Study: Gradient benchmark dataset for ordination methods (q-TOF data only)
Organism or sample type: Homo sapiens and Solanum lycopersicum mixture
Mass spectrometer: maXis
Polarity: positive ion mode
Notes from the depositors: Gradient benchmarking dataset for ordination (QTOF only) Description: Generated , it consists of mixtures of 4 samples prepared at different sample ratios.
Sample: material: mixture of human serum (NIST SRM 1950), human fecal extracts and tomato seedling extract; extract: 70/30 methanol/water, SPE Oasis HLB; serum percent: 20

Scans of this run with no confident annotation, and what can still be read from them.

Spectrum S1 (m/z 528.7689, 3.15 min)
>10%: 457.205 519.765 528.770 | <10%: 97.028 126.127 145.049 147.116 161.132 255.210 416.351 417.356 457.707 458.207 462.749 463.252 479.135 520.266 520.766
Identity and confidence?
By mass alone: 161.132 C12H17+, 147.116 C11H15+, 126.127 C8H16N+. No formula scored well. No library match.

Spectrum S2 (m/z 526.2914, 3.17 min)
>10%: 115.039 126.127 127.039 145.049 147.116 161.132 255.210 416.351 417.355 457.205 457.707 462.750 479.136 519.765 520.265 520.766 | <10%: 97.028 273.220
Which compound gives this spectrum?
By mass alone: 161.132 C12H17+, 147.116 C11H15+, 127.039 C6H7O3+, 126.127 C8H16N+, 115.039 C5H7O3+, 97.028 C5H5O2+. No formula scored well. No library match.

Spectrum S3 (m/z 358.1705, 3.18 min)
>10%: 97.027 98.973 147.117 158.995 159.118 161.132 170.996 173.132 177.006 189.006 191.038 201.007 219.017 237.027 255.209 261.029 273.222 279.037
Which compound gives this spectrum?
Probably not a sample metabolite as such: calcium adduct ion, CaC10H30N4O7+.

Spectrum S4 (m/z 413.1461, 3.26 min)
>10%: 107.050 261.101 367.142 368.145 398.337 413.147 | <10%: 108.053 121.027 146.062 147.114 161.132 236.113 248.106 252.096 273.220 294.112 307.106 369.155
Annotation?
Likely formula C25H20N2O4 ([M+H]+, ion C25H21N2O4+).
Assigned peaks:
  m/z 413.147 precursor
  m/z 367.142 C24H19N2O2+ (CH2O2 lost)
  m/z 307.106 C18H15N2O3+
  m/z 294.112 C18H16NO3+
  m/z 261.101 C17H13N2O+
  m/z 248.106 C17H14NO+
  m/z 107.050 C7H7O+

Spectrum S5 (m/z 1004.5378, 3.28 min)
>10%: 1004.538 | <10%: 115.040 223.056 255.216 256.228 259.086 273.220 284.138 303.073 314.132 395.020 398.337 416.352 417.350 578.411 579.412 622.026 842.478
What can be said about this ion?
Likely formula C49H81NO20 ([M+H]+, ion C49H82NO20+). Class: Steroids and steroid derivatives.
Assigned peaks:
  m/z 1004.538 precursor
  m/z 842.478 C47H70O13+•
  m/z 579.412 C33H57NO7+•
  m/z 417.350 C31H45+
  m/z 416.352 C27H46NO2+
  m/z 303.073 C15H13NO6+•
  m/z 273.220 C19H29O+
  m/z 115.040 C8H5N+•

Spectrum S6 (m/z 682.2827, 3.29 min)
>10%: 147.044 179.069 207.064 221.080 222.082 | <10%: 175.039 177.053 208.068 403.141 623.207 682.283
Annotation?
Best ion formula, uncertain: C37H40N5O8+. Another ion of the same compound would help confirm this.
Assigned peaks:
  m/z 682.283 precursor
  m/z 221.080 C12H13O4+
  m/z 207.064 C11H11O4+
  m/z 179.069 C8H9N3O2+•
  m/z 147.044 C9H7O2+

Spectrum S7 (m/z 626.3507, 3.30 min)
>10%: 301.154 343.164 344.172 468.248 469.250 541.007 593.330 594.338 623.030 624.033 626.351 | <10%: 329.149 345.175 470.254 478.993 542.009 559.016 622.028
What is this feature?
Best ion formula, uncertain: C32H52NO11+. This scan alone may not settle the call.

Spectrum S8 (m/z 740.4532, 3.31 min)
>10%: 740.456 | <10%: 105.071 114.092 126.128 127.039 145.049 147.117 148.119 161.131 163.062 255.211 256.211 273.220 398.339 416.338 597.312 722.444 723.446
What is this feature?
Likely formula C39H65NO12 ([M+H]+, ion C39H66NO12+).
Structure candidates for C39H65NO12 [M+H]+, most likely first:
  gamma-Tomatine, CC1CCC2(NC1)OC1CC3C4CCC5CC(OC6OC(CO)C(OC7OC(CO)C(O)C(O)C7O)C(O)C6O)CCC5(C)C4CCC3(C)C1C2C 0.30
  CC1CCC2(NC1)OC1CC3C4CCC5CC(OC6OC(CO)C(O)C(O)C6OC6OC(CO)C(O)C(O)C6O)CCC5(C)C4CCC3(C)C1C2C (in silico) 0.04
  none of these 0.66
Assigned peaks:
  m/z 740.456 precursor
  m/z 722.444 C39H64NO11+ (H2O lost)
  m/z 597.312 C30H47NO11+•
  m/z 416.338 C23H46NO5+
  m/z 398.339 C27H44NO+
  m/z 273.220 C19H29O+
  m/z 255.211 C19H27+
  m/z 163.062 C9H9NO2+•
  m/z 161.131 C12H17+
  m/z 147.117 C11H15+
  m/z 145.049 C6H9O4+
  m/z 127.039 C6H7O3+
  m/z 126.128 C8H16N+
  m/z 114.092 C6H12NO+

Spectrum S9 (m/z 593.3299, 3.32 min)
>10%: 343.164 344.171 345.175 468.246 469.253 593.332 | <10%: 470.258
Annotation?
Likely formula C33H44N4O6 ([M+H]+, ion C33H45N4O6+). Class: Tetrapyrroles and derivatives.
Structure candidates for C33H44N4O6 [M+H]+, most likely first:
  CCC1=C(C)C(Cc2[nH]c(C=C3N=C(CC4NC(=O)C(C)C4CC)C(C)=C3CCC(=O)O)c(CCC(=O)O)c2C)NC1=O (in silico) 0.16
  none of these 0.84
Assigned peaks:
  m/z 593.332 precursor
  m/z 468.246 C26H34N3O5+
  m/z 344.171 C19H24N2O4+•
  m/z 343.164 C19H23N2O4+

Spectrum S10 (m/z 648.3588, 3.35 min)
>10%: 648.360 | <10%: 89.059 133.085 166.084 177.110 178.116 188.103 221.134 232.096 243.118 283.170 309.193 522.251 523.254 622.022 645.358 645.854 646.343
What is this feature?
By mass alone: 133.085 C6H13O3+, 89.059 C4H9O2+. No formula scored well. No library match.

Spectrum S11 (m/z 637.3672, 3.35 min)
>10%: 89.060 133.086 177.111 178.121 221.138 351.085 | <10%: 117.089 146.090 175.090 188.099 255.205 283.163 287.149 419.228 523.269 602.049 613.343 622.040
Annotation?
By mass alone: 133.086 C6H13O3+, 89.060 C4H9O2+. No formula scored well. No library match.

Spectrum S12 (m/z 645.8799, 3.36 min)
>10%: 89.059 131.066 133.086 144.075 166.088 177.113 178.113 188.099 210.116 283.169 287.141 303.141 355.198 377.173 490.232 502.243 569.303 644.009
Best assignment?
By mass alone: 133.086 C6H13O3+, 89.059 C4H9O2+. No formula scored well. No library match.

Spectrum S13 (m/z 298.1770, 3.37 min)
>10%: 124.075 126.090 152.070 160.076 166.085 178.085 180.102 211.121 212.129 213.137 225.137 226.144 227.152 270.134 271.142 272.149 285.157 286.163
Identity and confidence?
By mass alone: 152.070 C8H10NO2+. No formula scored well. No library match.

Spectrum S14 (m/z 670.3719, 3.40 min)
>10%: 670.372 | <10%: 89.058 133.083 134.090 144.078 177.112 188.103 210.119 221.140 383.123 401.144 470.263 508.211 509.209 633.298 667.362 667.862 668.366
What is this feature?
Best ion formula, uncertain: C32H57NNaO12+. Another ion of the same compound would help confirm this.

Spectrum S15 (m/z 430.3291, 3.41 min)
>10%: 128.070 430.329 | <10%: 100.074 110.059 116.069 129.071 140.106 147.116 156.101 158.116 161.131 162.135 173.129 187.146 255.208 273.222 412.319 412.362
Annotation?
Best ion formula, uncertain: C27H44NO3+. This scan alone may not settle the call.
Assigned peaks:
  m/z 430.329 precursor
  m/z 412.319 C27H42NO2+ (H2O lost)
  m/z 156.101 C8H14NO2+
  m/z 147.116 C11H15+
  m/z 140.106 C8H14NO+
  m/z 128.070 C6H10NO2+
  m/z 110.059 C6H8NO+

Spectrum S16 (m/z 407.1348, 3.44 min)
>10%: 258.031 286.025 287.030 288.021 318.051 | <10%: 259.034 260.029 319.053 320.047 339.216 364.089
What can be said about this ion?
[M+H]+ of C20H23ClN2O5: Amlodipine metabolite M9, CCOC(=O)c1c(COCCN)nc(C)c(C(=O)OC)c1-c1ccccc1Cl. Much of the strong signal is not assigned to this ion.

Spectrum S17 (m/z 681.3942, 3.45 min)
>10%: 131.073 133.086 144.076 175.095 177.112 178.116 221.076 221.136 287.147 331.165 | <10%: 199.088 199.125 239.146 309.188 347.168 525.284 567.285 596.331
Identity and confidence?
By mass alone: 144.076 C5H10N3O2+, 133.086 C6H13O3+. No formula scored well. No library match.

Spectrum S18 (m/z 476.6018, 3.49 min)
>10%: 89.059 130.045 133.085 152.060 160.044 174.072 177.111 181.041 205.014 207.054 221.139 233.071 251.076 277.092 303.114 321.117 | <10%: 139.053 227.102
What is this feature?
By mass alone: 89.059 C4H9O2+. No formula scored well. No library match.

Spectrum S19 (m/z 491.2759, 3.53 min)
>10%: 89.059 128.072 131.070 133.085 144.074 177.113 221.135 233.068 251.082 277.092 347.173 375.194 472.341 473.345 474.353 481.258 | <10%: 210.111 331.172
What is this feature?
By mass alone: 133.085 C6H13O3+, 131.070 C6H11O3+. No formula scored well. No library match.

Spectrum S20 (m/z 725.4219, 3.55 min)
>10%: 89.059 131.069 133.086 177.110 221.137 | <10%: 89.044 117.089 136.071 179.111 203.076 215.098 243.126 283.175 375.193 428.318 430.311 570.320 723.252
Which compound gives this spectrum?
By mass alone: 133.086 C6H13O3+, 89.059 C4H9O2+. No formula scored well. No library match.

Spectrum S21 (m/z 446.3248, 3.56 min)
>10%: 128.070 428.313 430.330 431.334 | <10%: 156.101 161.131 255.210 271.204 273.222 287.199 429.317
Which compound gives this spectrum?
Ion formula C27H44NO4+; adduct and structure open.

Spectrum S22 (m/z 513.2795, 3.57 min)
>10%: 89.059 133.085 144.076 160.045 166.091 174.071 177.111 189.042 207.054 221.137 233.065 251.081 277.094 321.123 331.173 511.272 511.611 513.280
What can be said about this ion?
By mass alone: 144.076 C5H10N3O2+, 89.059 C4H9O2+. No formula scored well. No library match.

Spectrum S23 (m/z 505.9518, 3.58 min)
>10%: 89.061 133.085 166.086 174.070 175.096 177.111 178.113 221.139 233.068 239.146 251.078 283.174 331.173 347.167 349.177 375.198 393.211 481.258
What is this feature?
By mass alone: 166.086 C9H12NO2+. No formula scored well. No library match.

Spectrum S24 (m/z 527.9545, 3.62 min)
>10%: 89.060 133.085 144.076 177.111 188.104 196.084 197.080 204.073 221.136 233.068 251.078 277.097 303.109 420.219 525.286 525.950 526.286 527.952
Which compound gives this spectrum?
By mass alone: 144.076 C5H10N3O2+, 89.060 C4H9O2+. No formula scored well. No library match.

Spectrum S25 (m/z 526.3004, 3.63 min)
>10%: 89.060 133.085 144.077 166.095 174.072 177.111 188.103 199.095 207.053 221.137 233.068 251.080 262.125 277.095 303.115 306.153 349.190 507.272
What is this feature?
By mass alone: 144.077 C5H10N3O2+, 89.060 C4H9O2+. No formula scored well. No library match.
